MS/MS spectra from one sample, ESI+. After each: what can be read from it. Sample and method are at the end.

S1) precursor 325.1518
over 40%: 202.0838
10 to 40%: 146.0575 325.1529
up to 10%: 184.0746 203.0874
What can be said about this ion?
C17H22N2NaO3+; most likely C17H22N2O3 as [M+Na]+. No structure assigned. (p = 0.72). RT 190 s.
Peaks: 146.0575: C7H9NNaO+ (C10H13NO2 lost); 202.0838: C10H13NNaO2+ (C7H9NO lost); 325.1529: precursor

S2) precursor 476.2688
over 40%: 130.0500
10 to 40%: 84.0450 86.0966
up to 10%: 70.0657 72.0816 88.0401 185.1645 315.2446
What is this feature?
Small ions: 130.0500 C5H8NO3+, 86.0966 C5H12N+, 84.0450 C4H6NO+. Tentative formulas, best first: C23H44NO5P2+ 0.14. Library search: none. RT 192 s.

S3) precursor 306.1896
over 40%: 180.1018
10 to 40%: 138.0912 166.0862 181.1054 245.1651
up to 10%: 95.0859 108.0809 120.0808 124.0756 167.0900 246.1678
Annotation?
Small ions: 138.0912 C8H12NO+, 124.0756 C7H10NO+, 108.0809 C7H10N+, 95.0859 C7H11+. No confident formula. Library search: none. RT 194 s.

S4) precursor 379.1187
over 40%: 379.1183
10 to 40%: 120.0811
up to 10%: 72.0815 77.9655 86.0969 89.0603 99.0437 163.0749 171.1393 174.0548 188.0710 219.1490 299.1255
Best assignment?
Small ions: 120.0811 C8H10N+, 89.0603 C4H9O2+, 86.0969 C5H12N+. No confident formula. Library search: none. RT 195 s.

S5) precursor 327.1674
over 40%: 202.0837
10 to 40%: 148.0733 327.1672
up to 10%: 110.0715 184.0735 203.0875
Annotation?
Tentative composition C17H24N2NaO3+. (p = 0.69). RT 195 s.
Peaks: 148.0733: C7H11NNaO+ (C10H13NO2 lost); 202.0837: C10H13NNaO2+ (C7H11NO lost); 327.1672: precursor

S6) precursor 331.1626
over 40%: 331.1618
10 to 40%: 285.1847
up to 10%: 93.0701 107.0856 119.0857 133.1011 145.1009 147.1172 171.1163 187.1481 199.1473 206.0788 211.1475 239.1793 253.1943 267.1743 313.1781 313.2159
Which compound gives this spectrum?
Small ions: 147.1172 C11H15+, 145.1009 C11H13+, 133.1011 C10H13+, 119.0857 C9H11+, 107.0856 C8H11+, 93.0701 C7H9+. No confident formula. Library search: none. RT 196 s.

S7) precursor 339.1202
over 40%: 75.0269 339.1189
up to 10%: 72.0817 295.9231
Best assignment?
Ion formula C18H20NaO5+; adduct and structure open. This ion alone may not settle the call. Much of the strong signal is not assigned to this ion. RT 196 s.

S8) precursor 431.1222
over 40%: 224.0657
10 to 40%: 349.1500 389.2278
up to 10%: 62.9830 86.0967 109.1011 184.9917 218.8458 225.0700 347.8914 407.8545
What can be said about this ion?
Small ions: 109.1011 C8H13+, 86.0967 C5H12N+. No confident formula. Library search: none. RT 197 s.

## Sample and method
Species: Rattus norvegicus
Mass spectrometer: Q Exactive
Strain: Sprague Dawley
Sleep: ad libitum
Extract: methanol-water methanol-water (1:1)
Material: feces
Latitude and longitude as deposited: 42.06 N, 87.67 W
Method: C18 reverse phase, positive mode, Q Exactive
Time: time point 3
Treatment: prebiotic diet (GOS and polydextrose)
Data set: ONR Primary - Stool and Plasma
